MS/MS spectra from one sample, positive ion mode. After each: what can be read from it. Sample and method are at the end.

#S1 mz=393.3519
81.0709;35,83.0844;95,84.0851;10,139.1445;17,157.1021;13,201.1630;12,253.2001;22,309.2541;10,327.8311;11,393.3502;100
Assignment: Candidate ion formulas, none certain: C29H45+, score 0.58. If C29H45+: fragments: 309.2541 C23H33+, 201.1630 C15H21+, 157.1021 C12H13+, 83.0844 C6H11+, 81.0709 C6H9+. RT = 11.1 min

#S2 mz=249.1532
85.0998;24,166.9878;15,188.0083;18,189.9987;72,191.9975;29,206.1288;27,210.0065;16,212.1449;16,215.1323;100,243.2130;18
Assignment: No confident match or formula. RT = 10.4 min

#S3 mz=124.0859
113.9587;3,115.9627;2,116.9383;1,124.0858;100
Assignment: Ion formula probably C6H10N3+. This scan alone may not settle the call. RT = 10.7 min

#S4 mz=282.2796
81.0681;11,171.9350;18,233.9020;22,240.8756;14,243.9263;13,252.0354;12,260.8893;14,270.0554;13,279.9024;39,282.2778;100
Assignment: Ion formula probably C18H36NO+. Much of the strong signal is not assigned to this ion. RT = 11.0 min

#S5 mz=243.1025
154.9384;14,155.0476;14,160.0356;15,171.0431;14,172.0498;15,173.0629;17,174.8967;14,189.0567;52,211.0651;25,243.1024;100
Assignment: Ion formula probably C15H15O3+. This scan alone may not settle the call. RT = 10.6 min

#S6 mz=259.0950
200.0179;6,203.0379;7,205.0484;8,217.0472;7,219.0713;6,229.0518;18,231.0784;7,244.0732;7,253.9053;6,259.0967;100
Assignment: Ion formula C15H15O4+; adduct and structure open. This scan alone may not settle the call. RT = 10.7 min

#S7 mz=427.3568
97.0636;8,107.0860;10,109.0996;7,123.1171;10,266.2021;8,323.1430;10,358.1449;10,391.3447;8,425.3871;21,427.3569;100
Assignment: Ion formula probably C29H47O2+. RT = 11.0 min

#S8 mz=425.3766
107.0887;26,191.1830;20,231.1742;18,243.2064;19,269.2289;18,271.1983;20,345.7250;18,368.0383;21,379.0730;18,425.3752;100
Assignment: Ion formula C30H49O+; adduct and structure open. This scan alone may not settle the call. Much of the strong signal is not assigned to this ion. RT = 11.0 min

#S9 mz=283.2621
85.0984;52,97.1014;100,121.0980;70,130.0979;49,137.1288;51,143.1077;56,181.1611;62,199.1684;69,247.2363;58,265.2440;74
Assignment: Ion formula C18H35O2+; adduct and structure open. Much of the strong signal is not assigned to this ion. RT = 10.3 min

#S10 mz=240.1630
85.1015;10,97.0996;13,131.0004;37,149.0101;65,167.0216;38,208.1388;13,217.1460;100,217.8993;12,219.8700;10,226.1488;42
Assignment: Unassigned. RT = 10.4 min

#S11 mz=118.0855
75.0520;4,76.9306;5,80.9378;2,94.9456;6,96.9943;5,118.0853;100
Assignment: Ion formula probably C5H12NO2+. This scan alone may not settle the call. RT = 10.7 min

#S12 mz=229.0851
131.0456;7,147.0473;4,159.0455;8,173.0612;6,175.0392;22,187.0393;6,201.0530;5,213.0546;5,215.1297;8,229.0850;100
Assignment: C14H13O3+; most likely C14H12O3 as [M+H]+. No structure assigned. Likely class: Coumarins and derivatives. This scan alone may not settle the call. Estimated probability 0.80. RT = 10.4 min.
Possible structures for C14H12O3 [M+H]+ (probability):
  Seselin, CC1(C)C=Cc2c(ccc3ccc(=O)oc23)O1: 8%
  angenomalin, C=C(C)C1Cc2c(ccc3ccc(=O)oc23)O1: 7%
  not listed: 85%
Annotated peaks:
  175.0392: C10H7O3+ loss of C4H6
  187.0393: C11H7O3+ loss of C3H6
  201.0530: C12H9O3+ loss of C2H4
  213.0546: C13H9O3+ loss of CH4
  229.0850: C14H13O3+ (precursor)

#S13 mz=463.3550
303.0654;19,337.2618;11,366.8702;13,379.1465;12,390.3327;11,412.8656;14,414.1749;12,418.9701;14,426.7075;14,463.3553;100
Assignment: Ion formula probably C30H48NaO2+. Another ion of the same compound would help confirm this. Much of the strong signal is not assigned to this ion. RT = 10.6 min

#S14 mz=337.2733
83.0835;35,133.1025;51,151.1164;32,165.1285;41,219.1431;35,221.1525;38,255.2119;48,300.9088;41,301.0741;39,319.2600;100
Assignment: Ion formula C21H37O3+; adduct and structure open. RT = 10.4 min

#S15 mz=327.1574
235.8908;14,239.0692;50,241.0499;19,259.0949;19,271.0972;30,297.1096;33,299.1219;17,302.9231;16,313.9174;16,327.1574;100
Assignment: Ion formula C20H23O4+; adduct and structure open. This scan alone may not settle the call. RT = 10.2 min

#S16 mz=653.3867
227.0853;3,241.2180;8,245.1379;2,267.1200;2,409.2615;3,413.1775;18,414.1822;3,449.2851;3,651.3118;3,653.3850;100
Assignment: C33H58NaO11+; most likely C33H58O11 as [M+Na]+. No structure assigned. This scan alone may not settle the call. Estimated probability 0.85. RT = 10.1 min.
Annotated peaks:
  227.0853: C18H11+
  245.1379: C12H21O5+
  653.3850: C33H58NaO11+ (precursor)

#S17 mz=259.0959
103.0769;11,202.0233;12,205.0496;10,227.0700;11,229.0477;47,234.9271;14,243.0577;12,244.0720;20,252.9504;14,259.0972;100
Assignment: C15H15O4+; most likely C15H14O4 as [M+H]+. No structure assigned. RT = 10.2 min

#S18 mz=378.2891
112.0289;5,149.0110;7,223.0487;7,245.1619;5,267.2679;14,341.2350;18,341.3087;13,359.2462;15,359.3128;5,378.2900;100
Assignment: Unknown. RT = 10.4 min

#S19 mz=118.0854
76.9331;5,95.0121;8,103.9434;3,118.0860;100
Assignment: Ion formula probably C5H12NO2+. This scan alone may not settle the call. RT = 10.0 min

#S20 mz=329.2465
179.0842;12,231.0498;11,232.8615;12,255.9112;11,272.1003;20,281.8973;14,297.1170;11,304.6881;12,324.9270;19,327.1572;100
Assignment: Ion formula probably C20H34NaO2+. Another ion of the same compound would help confirm this. Much of the strong signal is not assigned to this ion. RT = 11.0 min

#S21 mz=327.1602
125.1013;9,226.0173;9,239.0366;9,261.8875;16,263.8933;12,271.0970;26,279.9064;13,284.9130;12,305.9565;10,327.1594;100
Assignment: Ion formula probably C20H23O4+. This scan alone may not settle the call. RT = 10.7 min

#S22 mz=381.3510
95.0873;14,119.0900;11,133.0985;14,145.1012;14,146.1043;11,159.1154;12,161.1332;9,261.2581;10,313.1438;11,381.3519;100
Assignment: Ion formula probably C28H45+. This scan alone may not settle the call. RT = 10.9 min

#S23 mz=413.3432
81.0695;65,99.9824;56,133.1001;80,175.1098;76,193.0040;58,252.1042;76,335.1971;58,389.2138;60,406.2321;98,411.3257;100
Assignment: Ion formula probably C28H45O2+. This scan alone may not settle the call. RT = 10.5 min

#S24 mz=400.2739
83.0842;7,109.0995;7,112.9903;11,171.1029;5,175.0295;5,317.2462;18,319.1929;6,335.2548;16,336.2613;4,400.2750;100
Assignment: Fragments with one fitting formula: 83.0842 C6H11+. RT = 10.1 min

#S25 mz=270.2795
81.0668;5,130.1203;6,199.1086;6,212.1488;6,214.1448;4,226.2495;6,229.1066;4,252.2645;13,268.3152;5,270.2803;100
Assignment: Ion formula probably C17H36NO+. This scan alone may not settle the call. RT = 11.0 min

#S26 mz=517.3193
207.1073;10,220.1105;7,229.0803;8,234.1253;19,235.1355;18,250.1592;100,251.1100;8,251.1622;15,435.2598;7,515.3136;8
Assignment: C36H41N2O+; most likely C36H40N2O as [M+H]+. No structure assigned. This scan alone may not settle the call. Estimated probability 0.72. RT = 10.3 min.
Annotated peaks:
  220.1105: C16H14N+
  234.1253: C17H16N+
  250.1592: C18H20N+

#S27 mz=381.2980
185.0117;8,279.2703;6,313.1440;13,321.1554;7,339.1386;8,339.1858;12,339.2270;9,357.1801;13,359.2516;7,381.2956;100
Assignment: Ion formula probably C23H41O4+. This scan alone may not settle the call. RT = 10.2 min

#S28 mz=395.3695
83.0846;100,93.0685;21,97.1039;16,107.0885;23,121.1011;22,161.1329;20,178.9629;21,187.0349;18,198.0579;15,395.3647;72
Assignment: Fragments with one fitting formula: 161.1329 C12H17+, 121.1011 C9H13+, 83.0846 C6H11+. Candidate ion formulas, none certain: C29H47+, score 0.41. RT = 10.9 min

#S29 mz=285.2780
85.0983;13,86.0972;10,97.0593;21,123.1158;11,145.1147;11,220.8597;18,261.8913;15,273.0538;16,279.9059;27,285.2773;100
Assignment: No confident match or formula. RT = 11.1 min

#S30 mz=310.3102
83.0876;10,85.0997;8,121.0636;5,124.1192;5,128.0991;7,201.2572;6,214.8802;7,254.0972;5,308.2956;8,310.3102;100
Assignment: Ion formula probably C20H40NO+. This scan alone may not settle the call. RT = 10.4 min

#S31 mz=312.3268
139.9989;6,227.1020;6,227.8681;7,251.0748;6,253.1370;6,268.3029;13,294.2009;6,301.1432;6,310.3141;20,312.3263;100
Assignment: Ion formula probably C20H42NO+. This scan alone may not settle the call. RT = 10.9 min

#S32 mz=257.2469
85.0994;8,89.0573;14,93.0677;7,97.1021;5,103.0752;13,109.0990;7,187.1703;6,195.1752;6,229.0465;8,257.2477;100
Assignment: Ion formula C16H33O2+; adduct and structure open. RT = 10.1 min

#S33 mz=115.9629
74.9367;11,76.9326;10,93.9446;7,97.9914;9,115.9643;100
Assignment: Likely inorganic or metal-containing ion. This scan alone may not settle the call. Estimated probability 0.76. RT = 10.7 min

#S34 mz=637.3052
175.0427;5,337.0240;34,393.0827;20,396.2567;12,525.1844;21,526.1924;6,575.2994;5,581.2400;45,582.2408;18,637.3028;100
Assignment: Ion formula probably C23H46N6NaO13+. This scan alone may not settle the call. Estimated probability 0.71. RT = 10.0 min.
Annotated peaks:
  526.1924: C16H33N5NaO13+ loss of C7H13N
  575.2994: C22H44N6NaO10+ loss of CH2O3
  581.2400: C19H38N6NaO13+ loss of C4H8
  637.3028: C23H46N6NaO13+ (precursor)

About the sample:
Sample origin: Citrus sinensis
MS platform: maXis 4G
Preparation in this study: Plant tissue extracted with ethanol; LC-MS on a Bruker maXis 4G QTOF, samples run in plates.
Health: Non-Survivor
Strain: Ruby Red
Hlb disease rating: 3
Material: Roots
Genotype: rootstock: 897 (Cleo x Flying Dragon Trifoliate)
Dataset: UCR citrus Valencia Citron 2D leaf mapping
